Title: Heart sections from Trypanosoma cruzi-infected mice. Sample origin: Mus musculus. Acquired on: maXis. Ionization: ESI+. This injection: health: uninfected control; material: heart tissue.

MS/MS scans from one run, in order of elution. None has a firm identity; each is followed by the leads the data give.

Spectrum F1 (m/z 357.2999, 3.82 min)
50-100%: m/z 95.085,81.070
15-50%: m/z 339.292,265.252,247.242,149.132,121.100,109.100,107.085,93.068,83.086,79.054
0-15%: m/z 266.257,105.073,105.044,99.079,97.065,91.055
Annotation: Tentatively the lipid MG 18:1 (C21H40O4, [M+H]+). (p = 0.52).
Peak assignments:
  79.054 C6H7+
  81.070 C6H9+
  83.086 C6H11+
  93.068 C7H9+
  95.085 C7H11+
  97.065 C6H9O+
  107.085 C8H11+
  109.100 C8H13+
  121.100 C9H13+
  149.132 C11H17+
  247.242 C18H31+
  265.252 C18H33O+ (C3H8O3 lost)

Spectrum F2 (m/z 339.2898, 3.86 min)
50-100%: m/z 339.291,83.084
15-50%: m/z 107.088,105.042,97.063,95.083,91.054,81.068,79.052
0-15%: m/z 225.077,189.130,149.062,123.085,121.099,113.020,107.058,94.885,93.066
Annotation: Tentative composition C21H39O3+.

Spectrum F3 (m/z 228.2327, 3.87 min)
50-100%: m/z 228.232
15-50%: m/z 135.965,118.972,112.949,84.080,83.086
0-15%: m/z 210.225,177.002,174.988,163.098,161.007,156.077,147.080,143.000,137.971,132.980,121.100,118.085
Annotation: Tentative composition C14H30NO+. A better scan would help confirm this.

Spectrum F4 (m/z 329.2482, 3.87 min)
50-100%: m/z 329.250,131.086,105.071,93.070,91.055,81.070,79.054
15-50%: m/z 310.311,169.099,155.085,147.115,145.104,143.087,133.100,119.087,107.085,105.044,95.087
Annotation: Low-mass fragments fit 155.085 C12H11+, 133.100 C10H13+, 131.086 C10H11+, 105.071 C8H9+, 93.070 C7H9+, 91.055 C7H7+, 81.070 C6H9+, 79.054 C6H7+.

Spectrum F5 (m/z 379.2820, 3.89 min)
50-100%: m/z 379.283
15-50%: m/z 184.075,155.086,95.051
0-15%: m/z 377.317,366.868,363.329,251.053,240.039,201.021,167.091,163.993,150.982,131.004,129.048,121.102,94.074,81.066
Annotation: Low-mass fragments fit 155.086 C12H11+, 121.102 C9H13+.

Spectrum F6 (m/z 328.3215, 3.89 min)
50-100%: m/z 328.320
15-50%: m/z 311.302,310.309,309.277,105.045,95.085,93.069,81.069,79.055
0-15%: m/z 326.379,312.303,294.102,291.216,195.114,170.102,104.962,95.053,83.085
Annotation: Composition C20H42NO2+; not identified further.

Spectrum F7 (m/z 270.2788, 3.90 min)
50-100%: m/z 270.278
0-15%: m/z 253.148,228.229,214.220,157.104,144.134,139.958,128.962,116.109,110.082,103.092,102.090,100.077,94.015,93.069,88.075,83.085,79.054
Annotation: Tentative composition C17H36NO+.

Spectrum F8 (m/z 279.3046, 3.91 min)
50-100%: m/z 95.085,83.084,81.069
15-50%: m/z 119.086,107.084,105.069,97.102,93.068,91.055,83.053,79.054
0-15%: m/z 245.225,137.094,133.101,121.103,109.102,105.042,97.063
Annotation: Ranked ion formulas (unconfirmed): C20H39+ (score 0.86, explains 62%). If C20H39+: main product ions: 109.102 C8H13+, 97.102 C7H13+, 95.085 C7H11+, 83.084 C6H11+, 81.069 C6H9+.

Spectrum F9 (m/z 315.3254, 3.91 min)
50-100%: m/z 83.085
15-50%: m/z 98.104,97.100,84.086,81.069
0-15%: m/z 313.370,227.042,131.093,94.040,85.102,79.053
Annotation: Ion C20H43O2+, likely [M+H]+ of C20H42O2; structure open. (p = 0.73).
Peak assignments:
  81.069 C6H9+
  83.085 C6H11+
  85.102 C6H13+
  97.100 C7H13+

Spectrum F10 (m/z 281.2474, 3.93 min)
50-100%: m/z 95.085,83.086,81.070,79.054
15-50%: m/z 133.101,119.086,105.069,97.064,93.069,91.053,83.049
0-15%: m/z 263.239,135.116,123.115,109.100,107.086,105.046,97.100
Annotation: Composition C18H33O2+; not identified further. A better scan would help confirm this. (p = 0.97).
Peak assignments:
  79.054 C6H7+
  81.070 C6H9+
  83.049 C5H7O+
  83.086 C6H11+
  91.053 C7H7+
  93.069 C7H9+
  95.085 C7H11+
  97.064 C6H9O+
  97.100 C7H13+
  105.069 C8H9+
  107.086 C8H11+
  109.100 C8H13+
  119.086 C9H11+
  123.115 C9H15+
  133.101 C10H13+
  135.116 C10H15+

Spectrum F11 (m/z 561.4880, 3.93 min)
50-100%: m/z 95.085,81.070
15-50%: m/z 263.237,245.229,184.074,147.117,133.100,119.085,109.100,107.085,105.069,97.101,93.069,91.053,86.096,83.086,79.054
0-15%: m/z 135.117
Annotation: Low-mass fragments fit 147.117 C11H15+, 135.117 C10H15+, 119.085 C9H11+, 105.069 C8H9+, 97.101 C7H13+, 95.085 C7H11+, 86.096 C5H12N+, 83.086 C6H11+, 81.070 C6H9+, 79.054 C6H7+.

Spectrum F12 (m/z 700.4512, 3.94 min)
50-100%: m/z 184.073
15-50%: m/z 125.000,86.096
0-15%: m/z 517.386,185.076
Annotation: Tentative composition C35H68NNaO9P+. (p = 0.62).
Peak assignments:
  86.096 C5H12N+

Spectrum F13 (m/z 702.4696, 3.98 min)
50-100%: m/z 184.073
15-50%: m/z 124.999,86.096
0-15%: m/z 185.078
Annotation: Tentative composition C37H69NO9P+.
Peak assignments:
  86.096 C5H12N+

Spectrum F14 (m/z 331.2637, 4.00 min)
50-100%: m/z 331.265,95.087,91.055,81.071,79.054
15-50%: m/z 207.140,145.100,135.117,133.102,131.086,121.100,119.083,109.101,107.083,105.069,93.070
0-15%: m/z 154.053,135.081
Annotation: Ranked ion formulas (unconfirmed): C22H35O2+ (score 0.75, explains 66%). If C22H35O2+: fragment formulas: 145.100 C11H13+, 135.117 C10H15+, 133.102 C10H13+, 131.086 C10H11+, 121.100 C9H13+, 109.101 C8H13+, 105.069 C8H9+, 93.070 C7H9+, 91.055 C7H7+, 81.071 C6H9+, 79.054 C6H7+.

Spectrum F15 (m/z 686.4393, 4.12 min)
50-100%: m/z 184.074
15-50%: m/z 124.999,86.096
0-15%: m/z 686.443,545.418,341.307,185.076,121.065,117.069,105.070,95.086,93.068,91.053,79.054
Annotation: Tentative composition C36H65NO9P+. A better scan would help confirm this. (p = 0.58).
Peak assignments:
  79.054 C6H7+
  86.096 C5H12N+
  91.053 C7H7+
  93.068 C7H9+
  95.086 C7H11+
  105.070 C8H9+
  117.069 C9H9+
  121.065 C8H9O+
  545.418 C34H57O5+
  686.443 precursor

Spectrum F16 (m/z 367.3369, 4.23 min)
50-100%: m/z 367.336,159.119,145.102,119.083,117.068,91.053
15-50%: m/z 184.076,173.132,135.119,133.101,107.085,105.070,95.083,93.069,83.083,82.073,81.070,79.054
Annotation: Ranked ion formulas (unconfirmed): C27H43+ (score 0.63, explains 62%). If C27H43+: assigned ions: 173.132 C13H17+, 145.102 C11H13+, 133.101 C10H13+, 117.068 C9H9+, 107.085 C8H11+, 105.070 C8H9+, 93.069 C7H9+, 91.053 C7H7+, 81.070 C6H9+, 79.054 C6H7+.

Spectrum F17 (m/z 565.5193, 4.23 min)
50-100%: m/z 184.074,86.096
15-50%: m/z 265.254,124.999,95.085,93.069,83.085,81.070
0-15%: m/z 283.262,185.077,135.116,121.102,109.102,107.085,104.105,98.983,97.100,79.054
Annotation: Low-mass fragments fit 135.116 C10H15+, 121.102 C9H13+, 109.102 C8H13+, 107.085 C8H11+, 104.105 C5H14NO+, 97.100 C7H13+, 95.085 C7H11+, 93.069 C7H9+, 86.096 C5H12N+, 83.085 C6H11+, 81.070 C6H9+, 79.054 C6H7+.

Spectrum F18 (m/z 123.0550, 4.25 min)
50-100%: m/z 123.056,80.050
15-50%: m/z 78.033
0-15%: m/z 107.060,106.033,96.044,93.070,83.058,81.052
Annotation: [M+H]+ of C6H6N2O, probably Nicotinamide, NC(=O)c1cccnc1. (p = 0.89).
Chance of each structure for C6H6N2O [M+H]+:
  Nicotinamide, NC(=O)c1cccnc1: 89%
  none of these: 11%
Peak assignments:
  78.033 C5H4N+ (CH3NO lost)
  80.050 C5H6N+ (HNCO lost)
  96.044 C5H6NO+ (HCN lost)
  123.056 precursor

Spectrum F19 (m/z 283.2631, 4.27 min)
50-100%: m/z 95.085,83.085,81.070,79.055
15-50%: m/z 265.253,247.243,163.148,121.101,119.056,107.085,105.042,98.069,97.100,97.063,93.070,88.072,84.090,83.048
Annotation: Tentatively the lipid FA 18:1 (C18H34O2, [M+H]+). (p = 0.60).
Peak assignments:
  79.055 C6H7+
  81.070 C6H9+
  83.048 C5H7O+
  83.085 C6H11+
  93.070 C7H9+
  95.085 C7H11+
  97.100 C7H13+
  107.085 C8H11+
  121.101 C9H13+
  247.243 C18H31+ (2 H2O lost)
  265.253 C18H33O+ (H2O lost)

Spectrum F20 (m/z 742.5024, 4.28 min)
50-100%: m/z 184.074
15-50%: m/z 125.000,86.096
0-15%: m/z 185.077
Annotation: Tentatively the lipid PC 32:4;O (C40H72NO9P, [M+H]+). (p = 0.68).
Peak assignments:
  86.096 C5H12N+

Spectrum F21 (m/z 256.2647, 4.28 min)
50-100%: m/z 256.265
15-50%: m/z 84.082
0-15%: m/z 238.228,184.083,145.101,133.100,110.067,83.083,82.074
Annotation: Composition C16H34NO+; not identified further. A better scan would help confirm this.

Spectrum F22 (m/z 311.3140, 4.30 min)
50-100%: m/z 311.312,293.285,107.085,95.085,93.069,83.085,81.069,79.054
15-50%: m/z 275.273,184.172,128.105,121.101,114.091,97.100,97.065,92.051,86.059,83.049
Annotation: Low-mass fragments fit 107.085 C8H11+, 97.100 C7H13+, 86.059 C4H8NO+, 83.085 C6H11+, 81.069 C6H9+, 79.054 C6H7+.

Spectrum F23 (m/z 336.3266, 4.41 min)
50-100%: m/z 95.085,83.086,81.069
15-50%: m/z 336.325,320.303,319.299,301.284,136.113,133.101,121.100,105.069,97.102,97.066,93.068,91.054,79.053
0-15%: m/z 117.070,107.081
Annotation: Tentative composition C22H42NO+. (p = 0.55).
Peak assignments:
  79.053 C6H7+
  81.069 C6H9+
  83.086 C6H11+
  91.054 C7H7+
  95.085 C7H11+
  105.069 C8H9+
  117.070 C9H9+
  121.100 C9H13+
  133.101 C10H13+
  136.113 C9H14N+
  319.299 C22H39O+ (NH3 lost)
  336.325 precursor

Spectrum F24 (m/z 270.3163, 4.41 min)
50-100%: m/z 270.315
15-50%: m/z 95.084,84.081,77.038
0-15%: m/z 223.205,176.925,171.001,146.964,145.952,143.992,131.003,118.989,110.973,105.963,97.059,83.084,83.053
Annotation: Tentative composition C18H40N+. A better scan would help confirm this.

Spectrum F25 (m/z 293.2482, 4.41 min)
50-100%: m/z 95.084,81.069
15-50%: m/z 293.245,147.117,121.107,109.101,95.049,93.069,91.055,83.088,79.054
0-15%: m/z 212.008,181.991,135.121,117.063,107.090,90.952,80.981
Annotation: Ion C19H33O2+, likely [M+H]+ of C19H32O2; structure open. A better scan would help confirm this. (p = 0.77).
Peak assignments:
  79.054 C6H7+
  81.069 C6H9+
  93.069 C7H9+
  95.049 C6H7O+
  95.084 C7H11+
  109.101 C8H13+
  147.117 C11H15+
  293.245 precursor
